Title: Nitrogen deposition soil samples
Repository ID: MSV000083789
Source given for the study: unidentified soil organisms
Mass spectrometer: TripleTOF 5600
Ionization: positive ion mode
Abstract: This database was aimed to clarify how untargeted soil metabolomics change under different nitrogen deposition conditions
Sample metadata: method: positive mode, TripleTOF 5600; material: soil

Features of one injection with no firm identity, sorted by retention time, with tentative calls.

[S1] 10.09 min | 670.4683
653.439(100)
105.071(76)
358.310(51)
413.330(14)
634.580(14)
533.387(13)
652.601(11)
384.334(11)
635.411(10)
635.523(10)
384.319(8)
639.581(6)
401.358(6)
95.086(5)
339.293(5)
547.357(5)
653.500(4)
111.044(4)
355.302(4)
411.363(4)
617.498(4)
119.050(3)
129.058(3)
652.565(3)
Best ion formula, uncertain: C40H64NO7+. A better scan would help confirm this.
Assigned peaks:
  m/z 653.439 C40H61O7+ loss of NH3
  m/z 533.387 C32H53O6+
  m/z 358.310 C24H40NO+
  m/z 105.071 C8H9+
  m/z 95.086 C7H11+

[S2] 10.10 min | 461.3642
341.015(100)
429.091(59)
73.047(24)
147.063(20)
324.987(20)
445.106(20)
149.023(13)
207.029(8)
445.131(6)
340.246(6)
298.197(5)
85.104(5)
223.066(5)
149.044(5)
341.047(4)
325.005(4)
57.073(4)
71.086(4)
Likely siloxane background ion.

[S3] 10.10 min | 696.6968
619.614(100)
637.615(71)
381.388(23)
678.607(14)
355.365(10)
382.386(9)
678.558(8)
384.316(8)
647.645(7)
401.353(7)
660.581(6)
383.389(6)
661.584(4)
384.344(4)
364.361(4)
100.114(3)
Likely inorganic or metal-containing ion.

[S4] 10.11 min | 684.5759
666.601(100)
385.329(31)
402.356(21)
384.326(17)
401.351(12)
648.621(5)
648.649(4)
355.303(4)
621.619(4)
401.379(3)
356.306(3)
Best ion formula, uncertain: C42H79KNO3+. This ion alone may not settle the call. Some main peaks are unassigned, so the spectrum may be mixed.

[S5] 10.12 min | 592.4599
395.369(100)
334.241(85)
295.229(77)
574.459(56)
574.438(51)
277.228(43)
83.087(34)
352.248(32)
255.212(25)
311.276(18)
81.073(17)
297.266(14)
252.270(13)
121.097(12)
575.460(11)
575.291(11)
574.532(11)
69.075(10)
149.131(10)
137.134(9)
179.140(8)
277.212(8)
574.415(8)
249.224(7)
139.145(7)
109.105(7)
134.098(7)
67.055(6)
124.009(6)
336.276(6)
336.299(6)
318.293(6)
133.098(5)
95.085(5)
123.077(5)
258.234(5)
Best ion formula, uncertain: C35H62NO6+. A better scan would help confirm this.
Assigned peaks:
  m/z 395.369 C29H47+
  m/z 352.248 C20H34NO4+
  m/z 336.276 C17H38NO5+
  m/z 334.241 C20H32NO3+
  m/z 311.276 C23H35+
  m/z 295.229 C18H31O3+
  m/z 255.212 C19H27+
  m/z 252.270 C17H34N+
  m/z 149.131 C11H17+
  m/z 137.134 C10H17+
  m/z 95.085 C7H11+
  m/z 83.087 C6H11+
  m/z 67.055 C5H7+

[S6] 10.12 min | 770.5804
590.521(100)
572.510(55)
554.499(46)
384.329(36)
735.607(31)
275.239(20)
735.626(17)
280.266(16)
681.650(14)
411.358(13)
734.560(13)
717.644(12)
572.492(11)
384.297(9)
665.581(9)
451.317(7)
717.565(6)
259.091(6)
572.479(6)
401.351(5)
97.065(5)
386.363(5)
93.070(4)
Tentatively the lipid HexCer 37:3;O4 (C43H79NO10, [M+H]+). A better scan would help confirm this.
Assigned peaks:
  m/z 734.560 C43H76NO8+ loss of 2 H2O
  m/z 590.521 C37H68NO4+
  m/z 572.510 C37H66NO3+
  m/z 572.492 C33H66NO6+
  m/z 411.358 C29H47O+
  m/z 386.363 C23H48NO3+
  m/z 384.329 C26H42NO+
  m/z 280.266 C18H34NO+
  m/z 275.239 C19H31O+
  m/z 97.065 C6H9O+
  m/z 93.070 C7H9+

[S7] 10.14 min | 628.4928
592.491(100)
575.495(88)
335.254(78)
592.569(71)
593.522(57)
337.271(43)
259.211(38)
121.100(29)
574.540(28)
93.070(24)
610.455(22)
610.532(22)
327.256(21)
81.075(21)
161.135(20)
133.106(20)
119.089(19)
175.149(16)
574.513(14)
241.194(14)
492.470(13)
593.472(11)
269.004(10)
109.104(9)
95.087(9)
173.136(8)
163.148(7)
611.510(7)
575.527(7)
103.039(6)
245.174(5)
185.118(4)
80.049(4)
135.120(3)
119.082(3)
Best ion formula, uncertain: C39H66NO5+.

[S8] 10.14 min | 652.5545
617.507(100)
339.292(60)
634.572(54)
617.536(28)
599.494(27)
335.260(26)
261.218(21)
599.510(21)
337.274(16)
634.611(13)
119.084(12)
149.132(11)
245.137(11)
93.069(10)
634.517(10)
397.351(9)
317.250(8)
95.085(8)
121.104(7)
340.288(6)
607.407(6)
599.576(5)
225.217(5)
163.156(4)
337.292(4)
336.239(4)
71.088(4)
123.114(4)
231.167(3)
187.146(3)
Best ion formula, uncertain: C39H74NO6+.

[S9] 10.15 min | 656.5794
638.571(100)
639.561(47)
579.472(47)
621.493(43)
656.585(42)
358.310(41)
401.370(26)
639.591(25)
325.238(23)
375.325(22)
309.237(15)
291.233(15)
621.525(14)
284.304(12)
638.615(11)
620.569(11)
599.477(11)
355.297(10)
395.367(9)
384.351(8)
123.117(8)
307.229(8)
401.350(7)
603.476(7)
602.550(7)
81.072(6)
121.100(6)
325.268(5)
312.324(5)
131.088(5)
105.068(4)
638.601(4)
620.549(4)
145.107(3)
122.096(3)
Best ion formula, uncertain: C39H78NO6+.

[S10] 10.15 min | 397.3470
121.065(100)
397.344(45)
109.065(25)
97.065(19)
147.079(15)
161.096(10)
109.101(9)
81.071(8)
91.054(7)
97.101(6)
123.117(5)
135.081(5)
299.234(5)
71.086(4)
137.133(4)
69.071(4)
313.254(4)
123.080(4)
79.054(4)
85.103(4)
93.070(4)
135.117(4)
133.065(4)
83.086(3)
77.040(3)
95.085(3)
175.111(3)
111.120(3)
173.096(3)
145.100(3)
Ion C28H45O+, likely [M+H]+ of C28H44O; structure open.
Assigned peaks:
  m/z 397.344 C28H45O+ precursor
  m/z 313.254 C22H33O+ loss of C6H12
  m/z 299.234 C21H31O+ loss of C7H14
  m/z 161.096 C11H13O+
  m/z 147.079 C10H11O+
  m/z 137.133 C10H17+
  m/z 135.081 C9H11O+
  m/z 123.117 C9H15+
  m/z 121.065 C8H9O+
  m/z 109.101 C8H13+
  m/z 109.065 C7H9O+
  m/z 97.101 C7H13+
  m/z 97.065 C6H9O+
  m/z 91.054 C7H7+
  m/z 81.071 C6H9+
  m/z 71.086 C5H11+
  m/z 69.071 C5H9+
Chance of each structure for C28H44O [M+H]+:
  CC(C)C(C)CCC(C)C1CCC2C3CCC4=CC(=O)C=CC4(C)C3CCC12C (in silico), p=0.10
  CCC(CCC(C)C1CCC2C1CCC1C2CCC2=CC(=O)C=CC21C)C(C)C, p=0.06
  none of these, p=0.84

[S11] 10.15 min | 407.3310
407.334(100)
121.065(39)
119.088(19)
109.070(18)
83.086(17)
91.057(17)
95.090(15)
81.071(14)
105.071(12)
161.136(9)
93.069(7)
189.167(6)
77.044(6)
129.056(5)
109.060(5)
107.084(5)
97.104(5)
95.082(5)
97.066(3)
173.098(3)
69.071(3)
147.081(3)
Best ion formula, uncertain: C29H43O+. A better scan would help confirm this.

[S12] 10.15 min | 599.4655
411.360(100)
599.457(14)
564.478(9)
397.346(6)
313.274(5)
Ion C38H63O5+, likely [M+H]+ of C38H62O5; structure open.
Assigned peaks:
  m/z 411.360 C29H47O+
  m/z 397.346 C28H45O+
  m/z 313.274 C19H37O3+
Chance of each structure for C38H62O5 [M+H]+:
  CCC(CCC(C)C1CCC2C3C(=O)C=C4CC(OC(=O)CCCCCCCC(=O)O)CCC4(C)C3CCC12C)C(C)C (in silico), p=0.14
  C=C(C)C1CCC2(C(=O)OCCCCCC(=O)OCC)CCC3(C)C(CCC4C5(C)CCC(O)C(C)(C)C5CCC43C)C12, p=0.06
  none of these, p=0.80

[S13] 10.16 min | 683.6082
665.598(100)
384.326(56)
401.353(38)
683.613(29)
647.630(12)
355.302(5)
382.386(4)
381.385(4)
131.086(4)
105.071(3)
Candidate ion formulas, none certain: C44H79N2O3+ (82% of fragment height). Mass differences fit H2O to 665.598, HCl to 647.630.

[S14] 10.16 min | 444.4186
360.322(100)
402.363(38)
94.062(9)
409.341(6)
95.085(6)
Ion formula C30H54NO+; adduct and structure open. A better scan would help confirm this. Some main peaks are unassigned, so the spectrum may be mixed.

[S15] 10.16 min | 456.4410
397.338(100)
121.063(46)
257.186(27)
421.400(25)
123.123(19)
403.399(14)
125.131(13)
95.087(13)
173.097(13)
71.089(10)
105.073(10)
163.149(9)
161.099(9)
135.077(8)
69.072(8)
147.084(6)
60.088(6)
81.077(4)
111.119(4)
By mass alone: 163.149 C12H19+, 125.131 C9H17+.

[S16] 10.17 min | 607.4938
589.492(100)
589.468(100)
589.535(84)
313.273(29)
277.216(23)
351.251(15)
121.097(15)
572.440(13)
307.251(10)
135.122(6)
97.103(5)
Best ion formula, uncertain: C37H67O6+.
